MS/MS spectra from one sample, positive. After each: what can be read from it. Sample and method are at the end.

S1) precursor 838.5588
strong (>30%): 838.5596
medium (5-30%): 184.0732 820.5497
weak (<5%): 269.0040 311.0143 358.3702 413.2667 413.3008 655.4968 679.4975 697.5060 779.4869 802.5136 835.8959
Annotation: Likely formula C46H80NO10P ([M+H]+, ion C46H81NO10P+). Confidence 0.74. RT 3.7 min.

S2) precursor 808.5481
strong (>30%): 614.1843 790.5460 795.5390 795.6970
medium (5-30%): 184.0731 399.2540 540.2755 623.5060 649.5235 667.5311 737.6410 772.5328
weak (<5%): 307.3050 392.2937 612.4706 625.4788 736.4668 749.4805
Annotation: Ion formula probably C43H80NNaO9P+. This ion alone may not settle the call. RT 4.8 min.

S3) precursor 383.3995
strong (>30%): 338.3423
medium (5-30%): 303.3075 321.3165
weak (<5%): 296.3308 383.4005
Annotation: Ion formula probably C24H51N2O+. Confidence 0.83. RT 4.5 min.

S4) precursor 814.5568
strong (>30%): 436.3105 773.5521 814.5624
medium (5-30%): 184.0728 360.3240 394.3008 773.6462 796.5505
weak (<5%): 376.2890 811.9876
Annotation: Ion formula probably C44H81NO10P+. A better scan would help confirm this. Confidence 0.70. RT 4.5 min.
Candidates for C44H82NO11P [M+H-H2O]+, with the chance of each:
5% p-isopgf2-pc, CCCCCCCCCCCCCCCC(=O)OCC(COP(=O)([O-])OCC[N+](C)(C)C)OC(=O)CCCC=CCC1C(O)CC(O)C1C=CC(O)CCCCC
95% not listed

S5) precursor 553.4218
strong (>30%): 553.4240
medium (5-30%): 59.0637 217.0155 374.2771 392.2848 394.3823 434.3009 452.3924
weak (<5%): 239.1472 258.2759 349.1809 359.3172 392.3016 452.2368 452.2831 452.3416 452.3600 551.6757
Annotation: Ion formula probably C31H57N2O6+. This ion alone may not settle the call. RT 3.8 min.

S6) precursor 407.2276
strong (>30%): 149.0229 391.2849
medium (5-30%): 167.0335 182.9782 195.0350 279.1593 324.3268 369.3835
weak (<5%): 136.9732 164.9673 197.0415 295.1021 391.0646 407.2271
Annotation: Ion formula probably C20H39O4S2+. A better scan would help confirm this. RT 4.0 min.

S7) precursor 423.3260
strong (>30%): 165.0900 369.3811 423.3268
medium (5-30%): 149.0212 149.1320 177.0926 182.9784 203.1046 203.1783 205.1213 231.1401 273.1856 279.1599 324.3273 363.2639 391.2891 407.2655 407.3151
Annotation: Composition C29H43O2+; not identified further. A better scan would help confirm this. RT 4.0 min.

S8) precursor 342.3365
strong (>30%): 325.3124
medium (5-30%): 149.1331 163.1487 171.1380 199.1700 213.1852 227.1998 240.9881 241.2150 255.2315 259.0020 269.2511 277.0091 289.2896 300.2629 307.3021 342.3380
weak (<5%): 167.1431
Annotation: Ion formula probably C21H44NO2+. This ion alone may not settle the call. RT 4.0 min.

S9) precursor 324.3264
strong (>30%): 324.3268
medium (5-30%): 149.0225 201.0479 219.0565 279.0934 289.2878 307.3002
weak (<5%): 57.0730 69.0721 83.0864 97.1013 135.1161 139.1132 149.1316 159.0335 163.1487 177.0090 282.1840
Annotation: Ion formula probably C21H42NO+. A better scan would help confirm this. RT 4.1 min.

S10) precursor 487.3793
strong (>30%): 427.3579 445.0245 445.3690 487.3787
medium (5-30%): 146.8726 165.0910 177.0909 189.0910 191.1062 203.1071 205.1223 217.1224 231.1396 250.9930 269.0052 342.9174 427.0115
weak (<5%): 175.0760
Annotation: Ion formula probably C31H51O4+. Confidence 0.88. RT 4.8 min.

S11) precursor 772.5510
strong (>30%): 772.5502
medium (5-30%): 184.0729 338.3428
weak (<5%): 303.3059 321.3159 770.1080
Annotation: A weak lead: PC 34:3;O, C42H78NO9P, [M+H]+. A better scan would help confirm this. Confidence 0.63. RT 4.5 min.

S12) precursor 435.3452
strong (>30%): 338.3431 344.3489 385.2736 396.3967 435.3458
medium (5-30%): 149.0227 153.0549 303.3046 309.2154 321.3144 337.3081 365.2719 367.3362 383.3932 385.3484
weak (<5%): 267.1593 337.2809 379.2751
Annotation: Ion formula probably C27H47O4+. A better scan would help confirm this. Some main peaks are unassigned, so the spectrum may be mixed. RT 4.5 min.

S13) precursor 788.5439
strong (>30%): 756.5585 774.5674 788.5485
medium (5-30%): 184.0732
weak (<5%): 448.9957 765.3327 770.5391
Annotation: Ion formula probably C42H79NO10P+. RT 4.4 min.

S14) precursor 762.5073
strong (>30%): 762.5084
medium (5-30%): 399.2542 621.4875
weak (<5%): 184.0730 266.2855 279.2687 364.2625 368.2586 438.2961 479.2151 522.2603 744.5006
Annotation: Fragments: 744.5006 C43H71NO7P+, 522.2603 C27H41NO7P+, 399.2542 C25H35O4+, 279.2687 C19H35O+, 184.0730 C5H15NO4P+. Ion formula probably C43H73NO8P+. Confidence 0.85. RT 4.8 min.

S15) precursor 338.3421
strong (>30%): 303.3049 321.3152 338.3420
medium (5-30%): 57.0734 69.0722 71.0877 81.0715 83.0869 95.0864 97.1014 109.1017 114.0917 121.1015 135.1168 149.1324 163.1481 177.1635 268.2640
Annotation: Fragment formulas: 321.3152 C22H41O+, 303.3049 C22H39+. A weak lead: FA 22:1 amide, C22H43NO, [M+H]+. Confidence 0.51. RT 4.5 min.

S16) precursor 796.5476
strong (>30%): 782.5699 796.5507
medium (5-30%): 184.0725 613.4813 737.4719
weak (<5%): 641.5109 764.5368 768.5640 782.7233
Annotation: Ion formula probably C42H80NNaO9P+. This ion alone may not settle the call. RT 4.9 min.

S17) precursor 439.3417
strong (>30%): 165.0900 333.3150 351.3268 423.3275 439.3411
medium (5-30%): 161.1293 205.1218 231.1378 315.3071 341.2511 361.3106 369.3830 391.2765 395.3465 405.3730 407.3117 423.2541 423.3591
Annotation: Composition C26H47O5+; not identified further. A better scan would help confirm this. RT 4.0 min.

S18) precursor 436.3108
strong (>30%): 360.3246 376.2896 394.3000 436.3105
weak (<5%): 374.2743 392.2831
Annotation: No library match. Ranked ion formulas (unconfirmed): C22H46NO5S+ (93% of fragment height). Precursor loses C2H2O to 394.3000, C2H4O2 to 376.2896. RT 4.5 min.

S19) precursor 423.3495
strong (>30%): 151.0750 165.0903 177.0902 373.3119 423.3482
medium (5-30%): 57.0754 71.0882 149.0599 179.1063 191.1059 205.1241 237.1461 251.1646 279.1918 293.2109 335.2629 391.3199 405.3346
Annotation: Ion formula probably C26H47O4+. Confidence 0.69. RT 4.9 min.

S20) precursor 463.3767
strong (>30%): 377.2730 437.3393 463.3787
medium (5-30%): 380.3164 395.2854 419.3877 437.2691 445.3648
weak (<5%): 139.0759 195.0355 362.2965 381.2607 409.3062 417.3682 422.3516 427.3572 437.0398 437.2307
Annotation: Ion formula probably C29H51O4+. A better scan would help confirm this. Some main peaks are unassigned, so the spectrum may be mixed. RT 4.3 min.

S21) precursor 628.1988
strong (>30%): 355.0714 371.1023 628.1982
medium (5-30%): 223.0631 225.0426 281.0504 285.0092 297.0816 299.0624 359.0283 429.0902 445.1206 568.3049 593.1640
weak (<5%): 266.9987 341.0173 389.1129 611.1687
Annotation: Reads as siloxane background ion. Confidence 0.95. RT 4.0 min.

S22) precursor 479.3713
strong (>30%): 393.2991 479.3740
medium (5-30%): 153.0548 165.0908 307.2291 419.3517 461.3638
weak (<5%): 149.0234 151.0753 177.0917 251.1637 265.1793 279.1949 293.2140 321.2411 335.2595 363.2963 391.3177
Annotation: Ion formula probably C29H51O5+. A better scan would help confirm this. Confidence 0.76. RT 4.2 min.

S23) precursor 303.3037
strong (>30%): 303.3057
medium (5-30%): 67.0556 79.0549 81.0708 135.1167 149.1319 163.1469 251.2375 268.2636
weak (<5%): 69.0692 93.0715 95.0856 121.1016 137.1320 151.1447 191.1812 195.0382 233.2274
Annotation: Ion formula probably C22H39+. A better scan would help confirm this. RT 4.5 min.

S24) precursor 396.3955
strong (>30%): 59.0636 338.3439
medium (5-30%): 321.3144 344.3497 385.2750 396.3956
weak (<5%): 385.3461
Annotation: Ion formula probably C24H50N3O+. This ion alone may not settle the call. Some main peaks are unassigned, so the spectrum may be mixed. RT 4.5 min.

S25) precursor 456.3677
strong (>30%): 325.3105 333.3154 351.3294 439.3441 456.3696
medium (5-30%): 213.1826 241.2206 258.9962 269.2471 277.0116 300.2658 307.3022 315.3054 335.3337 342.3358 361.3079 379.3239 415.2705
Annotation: Likely formula C26H46O5 ([M+NH4]+, ion C26H50NO5+). A better scan would help confirm this. Confidence 0.87. RT 4.0 min.
Candidates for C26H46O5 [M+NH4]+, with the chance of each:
37% CCCCCCCCCCCCCCCCCC=C1CC(CO)(COC(C)=O)OC1=O
63% not listed

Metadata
Sample origin: Rattus norvegicus
Preparation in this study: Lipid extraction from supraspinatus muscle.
Setting: left shoulder
Material: supraspinatus muscle
Time: 30 days after surgery
Health: rotator cuff tear
Data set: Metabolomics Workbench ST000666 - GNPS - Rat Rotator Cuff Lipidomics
Keywords: Metabolomics Workbench, ST000666, MS analysis
